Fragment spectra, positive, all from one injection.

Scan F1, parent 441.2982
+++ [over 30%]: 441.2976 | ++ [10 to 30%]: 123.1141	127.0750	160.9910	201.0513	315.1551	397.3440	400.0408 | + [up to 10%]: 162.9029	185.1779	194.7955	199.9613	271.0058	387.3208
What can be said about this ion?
Tentative composition C26H42NaO4+. Another ion of the same compound would help confirm this. Retention 8.8 min.

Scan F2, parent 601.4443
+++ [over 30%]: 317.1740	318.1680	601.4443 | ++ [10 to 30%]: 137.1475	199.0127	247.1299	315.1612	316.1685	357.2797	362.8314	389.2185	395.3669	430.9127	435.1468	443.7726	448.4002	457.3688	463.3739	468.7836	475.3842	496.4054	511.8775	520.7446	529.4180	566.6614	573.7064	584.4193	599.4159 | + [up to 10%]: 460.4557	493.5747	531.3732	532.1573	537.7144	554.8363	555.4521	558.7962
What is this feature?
Tentative formulas, best first: C32H61N2O8+ 0.10. Losses from the precursor: NH3 to 584.4193. Retention 9.0 min.

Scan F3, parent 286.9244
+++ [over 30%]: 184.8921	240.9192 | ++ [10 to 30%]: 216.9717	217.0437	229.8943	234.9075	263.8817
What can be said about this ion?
Likely inorganic or metal-containing ion. A better scan would help confirm this. Confidence 0.77. Retention 9.0 min.

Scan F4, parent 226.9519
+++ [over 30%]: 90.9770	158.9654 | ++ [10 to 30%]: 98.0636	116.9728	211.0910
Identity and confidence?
Reads as salt cluster ion (C3H3O6Na4+). A better scan would help confirm this. Confidence 0.95. Retention 9.1 min.

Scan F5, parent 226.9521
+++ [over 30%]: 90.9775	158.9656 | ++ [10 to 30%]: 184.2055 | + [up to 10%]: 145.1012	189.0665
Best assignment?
Reads as salt cluster ion (C3H3O6Na4+). Confidence 0.97. Retention 9.1 min.

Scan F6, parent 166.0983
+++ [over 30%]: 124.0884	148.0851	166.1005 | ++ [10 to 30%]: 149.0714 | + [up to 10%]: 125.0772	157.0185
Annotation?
Losses from the precursor: NH3 to 149.0714, C2H2O to 124.0884. Retention 9.1 min.

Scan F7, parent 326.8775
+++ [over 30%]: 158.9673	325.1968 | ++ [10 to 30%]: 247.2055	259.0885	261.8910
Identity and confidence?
Likely inorganic or metal-containing ion. A better scan would help confirm this. Confidence 0.76. Retention 9.1 min.

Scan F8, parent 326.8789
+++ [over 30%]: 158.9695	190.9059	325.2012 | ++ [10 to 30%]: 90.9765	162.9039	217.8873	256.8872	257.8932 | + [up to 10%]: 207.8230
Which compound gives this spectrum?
Likely inorganic or metal-containing ion. A better scan would help confirm this. Confidence 0.78. Retention 9.2 min.

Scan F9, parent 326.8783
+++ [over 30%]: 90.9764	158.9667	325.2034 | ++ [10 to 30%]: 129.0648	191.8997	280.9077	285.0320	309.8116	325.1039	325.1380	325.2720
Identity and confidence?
Likely inorganic or metal-containing ion. A better scan would help confirm this. Confidence 0.78. Retention 9.3 min.

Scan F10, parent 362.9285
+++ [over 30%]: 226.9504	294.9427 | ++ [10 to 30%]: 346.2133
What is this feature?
Likely inorganic or metal-containing ion. A better scan would help confirm this. Confidence 0.78. Retention 9.3 min.

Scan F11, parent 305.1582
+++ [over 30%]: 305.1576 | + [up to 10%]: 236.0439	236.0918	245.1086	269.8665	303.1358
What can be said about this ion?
Tentative composition C12H26NaO7+. Another ion of the same compound would help confirm this. Retention 9.4 min.

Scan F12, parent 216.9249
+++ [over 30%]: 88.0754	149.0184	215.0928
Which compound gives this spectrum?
Reads as salt cluster ion (C2O2ClF3Na3+). A better scan would help confirm this. Confidence 0.91. Retention 9.4 min.

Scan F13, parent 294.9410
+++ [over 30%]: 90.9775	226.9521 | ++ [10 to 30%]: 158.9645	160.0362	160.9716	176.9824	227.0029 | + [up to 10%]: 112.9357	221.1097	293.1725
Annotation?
Reads as salt cluster ion (C4O4F6Na3+). Confidence 0.97. Retention 9.5 min.

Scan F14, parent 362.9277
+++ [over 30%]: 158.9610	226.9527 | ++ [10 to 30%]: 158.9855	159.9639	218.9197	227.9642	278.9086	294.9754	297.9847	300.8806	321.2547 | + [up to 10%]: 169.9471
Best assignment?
Likely inorganic or metal-containing ion. A better scan would help confirm this. Confidence 0.73. Retention 9.5 min.

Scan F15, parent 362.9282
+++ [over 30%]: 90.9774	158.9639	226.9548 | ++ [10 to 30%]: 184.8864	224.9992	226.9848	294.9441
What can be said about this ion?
Likely inorganic or metal-containing ion. Confidence 0.80. Retention 9.7 min.

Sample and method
MS platform: maXis
Sample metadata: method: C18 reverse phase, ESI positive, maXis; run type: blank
Data set: Shiseido skin samples
Tags: skin, beauty products
